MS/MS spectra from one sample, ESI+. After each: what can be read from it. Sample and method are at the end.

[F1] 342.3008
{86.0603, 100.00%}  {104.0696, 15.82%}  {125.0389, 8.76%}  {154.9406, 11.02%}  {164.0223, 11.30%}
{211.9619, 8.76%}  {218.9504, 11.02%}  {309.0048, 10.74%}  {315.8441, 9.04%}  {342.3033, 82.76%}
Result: [M+H]+ of C20H39NO3; a weak lead is GABA-C16:0, CCCCCCCCCCCCCCCC(=O)NCCCC(=O)O or something close to it. Confidence 0.58. RT 5.7 min.
Structure candidates for C20H39NO3 [M+H]+, most likely first: GABA-C16:0, CCCCCCCCCCCCCCCC(=O)NCCCC(=O)O (41%); something else (59%)
Peak formulas, by exact mass: m/z 86.0603 C4H8NO+; m/z 104.0696 C4H10NO2+; m/z 342.3033 C20H40NO3+ precursor

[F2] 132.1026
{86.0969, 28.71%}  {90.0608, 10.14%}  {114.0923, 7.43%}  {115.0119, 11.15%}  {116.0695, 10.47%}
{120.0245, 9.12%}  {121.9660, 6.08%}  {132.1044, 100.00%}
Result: Mass differences fit H2O to 114.0923, CH2O2 to 86.0969. Low-mass fragments fit 116.0695 C5H10NO2+, 86.0969 C5H12N+. Commonly read as 86.0969 (leucine or isoleucine immonium), though other structures fit. RT 5.8 min.

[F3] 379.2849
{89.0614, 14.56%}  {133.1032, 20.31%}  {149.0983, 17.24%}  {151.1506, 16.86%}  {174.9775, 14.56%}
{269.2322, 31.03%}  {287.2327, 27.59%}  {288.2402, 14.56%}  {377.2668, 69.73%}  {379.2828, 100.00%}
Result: Tentative composition C23H39O4+. This scan alone may not settle the call. RT 5.8 min.

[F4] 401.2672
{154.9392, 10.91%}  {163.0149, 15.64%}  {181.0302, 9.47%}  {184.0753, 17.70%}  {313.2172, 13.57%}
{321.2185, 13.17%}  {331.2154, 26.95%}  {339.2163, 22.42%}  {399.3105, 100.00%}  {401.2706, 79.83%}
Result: Ion formula C23H38NaO4+; adduct and structure open. Another ion of the same compound would help confirm this. RT 5.8 min.

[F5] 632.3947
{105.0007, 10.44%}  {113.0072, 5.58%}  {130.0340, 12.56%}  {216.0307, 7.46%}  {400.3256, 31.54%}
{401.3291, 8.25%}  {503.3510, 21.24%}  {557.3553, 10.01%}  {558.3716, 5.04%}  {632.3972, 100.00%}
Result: C31H58N3O8S+; most likely C31H57N3O8S as [M+H]+. No structure assigned. Confidence 0.88. RT 5.9 min.
Structure candidates for C31H57N3O8S [M+H]+, most likely first: CCCCCCCCCCCCCCCCCCOC(=O)CCSCC(NC(=O)CCC(N)C(=O)O)C(=O)NCC(=O)O (in silico) (22%); something else (78%)
Peak formulas, by exact mass: m/z 105.0007 C3H5O2S+; m/z 130.0340 C5H8NOS+; m/z 557.3553 C30H53O7S+ loss of CH5N3O; m/z 632.3972 C31H58N3O8S+ precursor

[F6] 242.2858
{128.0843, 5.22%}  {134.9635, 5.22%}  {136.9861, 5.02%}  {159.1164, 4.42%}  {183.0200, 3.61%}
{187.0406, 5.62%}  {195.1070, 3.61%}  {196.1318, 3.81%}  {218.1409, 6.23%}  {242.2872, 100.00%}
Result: Tentative composition C16H36N+. RT 5.9 min.

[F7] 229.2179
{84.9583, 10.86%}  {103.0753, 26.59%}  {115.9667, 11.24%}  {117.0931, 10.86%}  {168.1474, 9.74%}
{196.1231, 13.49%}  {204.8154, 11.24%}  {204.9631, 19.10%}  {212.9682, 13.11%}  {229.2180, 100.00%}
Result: Tentative composition C14H29O2+. This scan alone may not settle the call. RT 5.9 min.

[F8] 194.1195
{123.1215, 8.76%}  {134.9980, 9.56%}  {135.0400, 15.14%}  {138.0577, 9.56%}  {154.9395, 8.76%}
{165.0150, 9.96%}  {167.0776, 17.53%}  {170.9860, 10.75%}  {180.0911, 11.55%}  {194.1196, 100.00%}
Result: Ion formula C11H16NO2+; adduct and structure open. This scan alone may not settle the call. RT 6.0 min.

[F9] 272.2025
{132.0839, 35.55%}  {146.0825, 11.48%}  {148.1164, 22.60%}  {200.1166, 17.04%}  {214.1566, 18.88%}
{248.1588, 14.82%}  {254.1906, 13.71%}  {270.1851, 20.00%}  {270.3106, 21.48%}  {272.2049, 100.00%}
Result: Tentative composition C18H26NO+. This scan alone may not settle the call. RT 6.1 min.

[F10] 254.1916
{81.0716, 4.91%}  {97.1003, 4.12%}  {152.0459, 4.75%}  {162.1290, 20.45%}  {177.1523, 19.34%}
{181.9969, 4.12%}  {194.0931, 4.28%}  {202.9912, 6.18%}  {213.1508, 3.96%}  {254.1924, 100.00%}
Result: Low-mass fragments fit 97.1003 C7H13+, 81.0716 C6H9+. RT 6.2 min.

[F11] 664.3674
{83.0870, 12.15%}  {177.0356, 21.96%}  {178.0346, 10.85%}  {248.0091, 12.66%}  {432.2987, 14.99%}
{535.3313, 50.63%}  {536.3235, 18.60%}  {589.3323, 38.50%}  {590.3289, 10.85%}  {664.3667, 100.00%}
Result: Mass differences fit C2H5NO2 to 589.3323. Low-mass fragments fit 83.0870 C6H11+. RT 6.3 min.

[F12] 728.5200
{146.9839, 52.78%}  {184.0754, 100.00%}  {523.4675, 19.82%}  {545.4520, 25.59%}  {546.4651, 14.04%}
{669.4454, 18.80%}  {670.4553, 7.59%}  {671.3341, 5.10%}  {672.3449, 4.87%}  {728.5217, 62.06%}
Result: Tentative composition C38H76NNaO8P+. Likely class: Glycerophospholipids. Confidence 0.87. RT 6.3 min.
Peak formulas, by exact mass: m/z 669.4454 C35H67NaO8P+ loss of C3H9N; m/z 728.5217 C38H76NNaO8P+ precursor

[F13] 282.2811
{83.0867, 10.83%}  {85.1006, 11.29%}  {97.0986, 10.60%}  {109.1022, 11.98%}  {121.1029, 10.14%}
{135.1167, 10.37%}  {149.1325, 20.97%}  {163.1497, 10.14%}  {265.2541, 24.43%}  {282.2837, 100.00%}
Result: Ion formula C18H36NO+; adduct and structure open. RT 6.4 min.

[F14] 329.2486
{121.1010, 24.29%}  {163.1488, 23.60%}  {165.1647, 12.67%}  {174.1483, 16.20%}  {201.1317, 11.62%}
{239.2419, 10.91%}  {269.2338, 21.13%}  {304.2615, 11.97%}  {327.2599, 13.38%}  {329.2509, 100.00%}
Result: Tentative composition C22H33O2+. RT 6.5 min.

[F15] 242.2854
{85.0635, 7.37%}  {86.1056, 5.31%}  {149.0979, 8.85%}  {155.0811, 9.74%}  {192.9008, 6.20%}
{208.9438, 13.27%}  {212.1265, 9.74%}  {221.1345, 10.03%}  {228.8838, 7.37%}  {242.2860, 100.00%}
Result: Tentative composition C16H36N+. This scan alone may not settle the call. RT 6.5 min.

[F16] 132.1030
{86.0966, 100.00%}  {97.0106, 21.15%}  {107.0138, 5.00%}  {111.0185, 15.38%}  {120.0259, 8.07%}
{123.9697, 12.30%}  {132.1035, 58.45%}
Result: C6H14NO2+; most likely C6H13NO2 as [M+H]+. No structure assigned. This scan alone may not settle the call. Confidence 0.86. RT 6.5 min.
Structure candidates for C6H13NO2 [M+H]+, most likely first: Leucine, CC(C)CC(N)C(=O)O (31%); Isoleucine, CCC(C)C(N)C(=O)O (3%); something else (66%)
Peak formulas, by exact mass: m/z 86.0966 C5H12N+ loss of CH2O2; m/z 132.1035 C6H14NO2+ precursor

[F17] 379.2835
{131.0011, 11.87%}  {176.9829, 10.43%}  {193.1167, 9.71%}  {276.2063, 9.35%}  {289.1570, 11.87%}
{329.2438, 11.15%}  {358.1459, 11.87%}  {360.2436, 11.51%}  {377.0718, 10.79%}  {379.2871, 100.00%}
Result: Tentative composition C21H40NaO4+. Another ion of the same compound would help confirm this. RT 6.7 min.

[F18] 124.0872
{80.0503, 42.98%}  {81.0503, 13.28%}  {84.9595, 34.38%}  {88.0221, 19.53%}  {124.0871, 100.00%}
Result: C6H10N3+; most likely C6H9N3 as [M+H]+. No structure assigned. RT 6.7 min.

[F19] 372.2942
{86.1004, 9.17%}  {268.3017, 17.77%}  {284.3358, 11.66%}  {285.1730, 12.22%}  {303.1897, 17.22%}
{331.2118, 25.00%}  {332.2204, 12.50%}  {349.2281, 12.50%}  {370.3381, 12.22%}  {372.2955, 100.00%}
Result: Tentative composition C21H42NO2S+. This scan alone may not settle the call. RT 6.9 min.

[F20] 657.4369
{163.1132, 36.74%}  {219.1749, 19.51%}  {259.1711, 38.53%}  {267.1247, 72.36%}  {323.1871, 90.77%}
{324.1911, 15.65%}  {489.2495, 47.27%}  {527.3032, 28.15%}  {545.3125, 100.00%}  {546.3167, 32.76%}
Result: [M+H]+ of C39H60O8; a weak lead is CC(C)(C)c1cc(CCC(=O)OCC(CO)(CO)COC(=O)CCc2cc(C(C)(C)C)c(O)c(C(C)(C)C)c2)cc(C(C)(C)C)c1O or something close to it. Confidence 0.52. RT 6.9 min.
Structure candidates for C39H60O8 [M+H]+, most likely first: CC(C)(C)c1cc(CCC(=O)OCC(CO)(CO)COC(=O)CCc2cc(C(C)(C)C)c(O)c(C(C)(C)C)c2)cc(C(C)(C)C)c1O (36%); CC(C)(C)c1cc(CCC(=O)OCC(C)(COC(=O)CCc2cc(C(C)(C)C)c(O)c(C(C)(C)C)c2)C(O)O)cc(C(C)(C)C)c1O (4%); something else (60%)
Peak formulas, by exact mass: m/z 163.1132 C11H15O+; m/z 219.1749 C15H23O+; m/z 259.1711 C17H23O2+; m/z 267.1247 C14H19O5+; m/z 323.1871 C18H27O5+; m/z 489.2495 C27H37O8+ loss of C12H24; m/z 527.3032 C31H43O7+ loss of C8H18O; m/z 545.3125 C31H45O8+ loss of C8H16

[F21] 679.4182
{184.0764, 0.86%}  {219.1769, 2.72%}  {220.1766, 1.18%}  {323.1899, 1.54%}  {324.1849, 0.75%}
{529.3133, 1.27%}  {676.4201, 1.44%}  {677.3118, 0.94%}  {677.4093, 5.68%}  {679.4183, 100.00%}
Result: Tentative composition C39H60NaO8+. Another ion of the same compound would help confirm this. RT 6.9 min.

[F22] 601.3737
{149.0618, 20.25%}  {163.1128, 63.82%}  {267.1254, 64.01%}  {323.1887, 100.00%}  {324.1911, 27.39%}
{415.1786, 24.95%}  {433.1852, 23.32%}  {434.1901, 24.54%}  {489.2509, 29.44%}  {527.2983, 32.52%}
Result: Tentative composition C35H53O8+. Confidence 0.55. RT 7.0 min.
Structure candidates for C35H52O8 [M+H]+, most likely first: CC(C)(C)c1cc(CCC(=O)OCC(CO)(CO)COC(=O)CCc2cc(C(C)(C)C)c(O)c(C(C)(C)C)c2)ccc1O (in silico) (13%); something else (87%)
Peak formulas, by exact mass: m/z 149.0618 C9H9O2+; m/z 163.1128 C11H15O+; m/z 267.1254 C14H19O5+; m/z 323.1887 C18H27O5+; m/z 415.1786 C23H27O7+ loss of C12H26O; m/z 433.1852 C23H29O8+ loss of C12H24; m/z 489.2509 C27H37O8+ loss of C8H16; m/z 527.2983 C31H43O7+ loss of C4H10O

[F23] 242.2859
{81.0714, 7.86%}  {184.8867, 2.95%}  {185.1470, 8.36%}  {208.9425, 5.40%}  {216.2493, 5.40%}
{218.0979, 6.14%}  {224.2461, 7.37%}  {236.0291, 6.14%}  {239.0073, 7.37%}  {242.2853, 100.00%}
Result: Tentative composition C16H36N+. This scan alone may not settle the call. RT 7.0 min.

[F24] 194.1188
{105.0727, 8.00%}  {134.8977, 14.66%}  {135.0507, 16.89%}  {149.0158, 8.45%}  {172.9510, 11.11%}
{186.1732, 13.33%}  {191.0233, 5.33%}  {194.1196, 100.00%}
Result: Tentative composition C11H16NO2+. This scan alone may not settle the call. RT 7.2 min.

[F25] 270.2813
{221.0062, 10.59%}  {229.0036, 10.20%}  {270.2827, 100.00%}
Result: Tentative composition C17H36NO+. This scan alone may not settle the call. RT 7.2 min.

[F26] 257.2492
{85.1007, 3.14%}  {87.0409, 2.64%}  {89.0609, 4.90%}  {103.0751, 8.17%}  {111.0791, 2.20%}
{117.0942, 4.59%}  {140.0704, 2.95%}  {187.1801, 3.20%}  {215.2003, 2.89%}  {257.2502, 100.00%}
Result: Tentative composition C16H33O2+. RT 7.3 min.

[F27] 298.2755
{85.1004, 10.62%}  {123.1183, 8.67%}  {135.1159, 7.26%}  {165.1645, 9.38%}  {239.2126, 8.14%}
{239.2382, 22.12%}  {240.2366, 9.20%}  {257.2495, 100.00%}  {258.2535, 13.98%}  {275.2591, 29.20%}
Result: Tentative composition C18H36NO2+. Confidence 0.80. RT 7.3 min.
Peak formulas, by exact mass: m/z 85.1004 C6H13+; m/z 123.1183 C9H15+ loss of C9H21NO2; m/z 135.1159 C10H15+ loss of C8H21NO2; m/z 165.1645 C12H21+ loss of C6H15NO2; m/z 239.2382 C16H31O+ loss of C2H5NO; m/z 257.2495 C16H33O2+ loss of C2H3N

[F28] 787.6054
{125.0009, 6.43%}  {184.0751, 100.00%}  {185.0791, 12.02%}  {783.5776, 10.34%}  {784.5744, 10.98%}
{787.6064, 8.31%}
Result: Tentative composition C44H85NO8P+. Likely class: Glycerophospholipids. What was isolated is the M+1 isotope of that ion. Confidence 0.86. RT 7.5 min.

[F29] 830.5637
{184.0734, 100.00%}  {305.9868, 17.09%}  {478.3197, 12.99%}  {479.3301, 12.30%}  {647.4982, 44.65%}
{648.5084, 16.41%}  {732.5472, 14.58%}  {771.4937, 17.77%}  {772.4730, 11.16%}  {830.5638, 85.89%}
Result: Tentative composition C46H82NNaO8P+. This scan alone may not settle the call. Confidence 0.87. RT 7.5 min.
Peak formulas, by exact mass: m/z 771.4937 C43H73NaO8P+ loss of C3H9N; m/z 830.5638 C46H82NNaO8P+ precursor

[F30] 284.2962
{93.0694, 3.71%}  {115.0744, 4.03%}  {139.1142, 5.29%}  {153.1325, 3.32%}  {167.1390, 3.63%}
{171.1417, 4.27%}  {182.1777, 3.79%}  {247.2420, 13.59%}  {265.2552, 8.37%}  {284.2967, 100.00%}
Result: Tentative composition C18H38NO+. RT 7.5 min.

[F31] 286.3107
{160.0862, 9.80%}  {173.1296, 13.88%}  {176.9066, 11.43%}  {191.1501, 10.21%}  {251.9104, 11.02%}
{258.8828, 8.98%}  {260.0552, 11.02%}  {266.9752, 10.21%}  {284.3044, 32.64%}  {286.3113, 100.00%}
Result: Ion formula C18H40NO+; adduct and structure open. This scan alone may not settle the call. RT 7.6 min.

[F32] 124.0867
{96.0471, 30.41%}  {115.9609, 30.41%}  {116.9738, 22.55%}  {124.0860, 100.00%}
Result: Ion formula C6H10N3+; adduct and structure open. This scan alone may not settle the call. RT 7.7 min.

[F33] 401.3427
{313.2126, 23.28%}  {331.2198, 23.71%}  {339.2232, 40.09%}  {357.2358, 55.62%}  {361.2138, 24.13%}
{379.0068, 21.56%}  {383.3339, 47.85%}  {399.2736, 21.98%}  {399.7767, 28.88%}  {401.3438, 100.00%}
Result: Tentative composition C27H45O2+. Some main peaks are unassigned, so the spectrum may be mixed. RT 7.8 min.

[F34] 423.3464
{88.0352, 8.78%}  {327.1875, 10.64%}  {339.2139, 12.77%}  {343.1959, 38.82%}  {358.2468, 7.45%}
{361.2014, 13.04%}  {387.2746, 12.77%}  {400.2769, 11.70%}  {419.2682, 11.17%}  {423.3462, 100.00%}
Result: Tentative composition C24H48NaO4+. Another ion of the same compound would help confirm this. RT 7.8 min.

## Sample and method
Organism or sample type: Mus musculus
Instrument: Bruker impact HD (Q-TOF)
Preparation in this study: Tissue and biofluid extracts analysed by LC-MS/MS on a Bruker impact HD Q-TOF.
Time: embryonic day 17.5
Treatment: poly(I:C) (maternal immune stimulation)
Material: fetal brain
Title: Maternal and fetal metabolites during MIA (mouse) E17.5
